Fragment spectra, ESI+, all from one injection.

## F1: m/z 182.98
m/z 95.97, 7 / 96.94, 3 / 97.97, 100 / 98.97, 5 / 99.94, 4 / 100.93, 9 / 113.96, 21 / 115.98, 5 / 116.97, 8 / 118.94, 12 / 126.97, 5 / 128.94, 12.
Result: Likely inorganic or metal-containing ion. Eluted at 0.4 min.

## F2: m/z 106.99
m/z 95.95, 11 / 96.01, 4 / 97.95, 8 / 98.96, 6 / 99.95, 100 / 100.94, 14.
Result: Likely inorganic or metal-containing ion. This scan alone may not settle the call. Eluted at 0.5 min.

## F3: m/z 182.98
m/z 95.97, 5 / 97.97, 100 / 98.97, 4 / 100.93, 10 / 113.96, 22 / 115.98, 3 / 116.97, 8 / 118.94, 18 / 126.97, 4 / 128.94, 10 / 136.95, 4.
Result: Likely inorganic or metal-containing ion. Eluted at 0.9 min.

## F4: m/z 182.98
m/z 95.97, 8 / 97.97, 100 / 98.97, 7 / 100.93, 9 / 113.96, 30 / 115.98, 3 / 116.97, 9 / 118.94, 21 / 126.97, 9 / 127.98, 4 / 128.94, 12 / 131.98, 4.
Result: Likely inorganic or metal-containing ion. Eluted at 1.2 min.

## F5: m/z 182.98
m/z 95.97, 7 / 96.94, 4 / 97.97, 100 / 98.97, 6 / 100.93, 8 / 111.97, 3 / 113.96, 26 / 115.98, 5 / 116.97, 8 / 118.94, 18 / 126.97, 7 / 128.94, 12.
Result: Likely inorganic or metal-containing ion. Eluted at 1.4 min.

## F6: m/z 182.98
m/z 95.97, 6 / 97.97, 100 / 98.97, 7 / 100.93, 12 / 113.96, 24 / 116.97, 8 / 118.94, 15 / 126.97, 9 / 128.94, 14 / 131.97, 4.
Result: Likely inorganic or metal-containing ion. Eluted at 1.4 min.

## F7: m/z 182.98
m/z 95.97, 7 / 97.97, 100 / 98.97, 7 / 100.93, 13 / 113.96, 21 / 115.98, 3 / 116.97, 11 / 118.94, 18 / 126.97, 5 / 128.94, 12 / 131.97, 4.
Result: Likely inorganic or metal-containing ion. Eluted at 1.7 min.

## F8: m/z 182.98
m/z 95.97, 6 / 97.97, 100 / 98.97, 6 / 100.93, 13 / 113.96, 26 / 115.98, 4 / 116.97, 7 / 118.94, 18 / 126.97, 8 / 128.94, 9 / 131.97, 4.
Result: Likely inorganic or metal-containing ion. Eluted at 1.9 min.

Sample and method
Instrument: compact
Method: LC-MS/MS, Bruker compact
Run type: blank
Title: 20200304 WT laeA P.solitum extracts
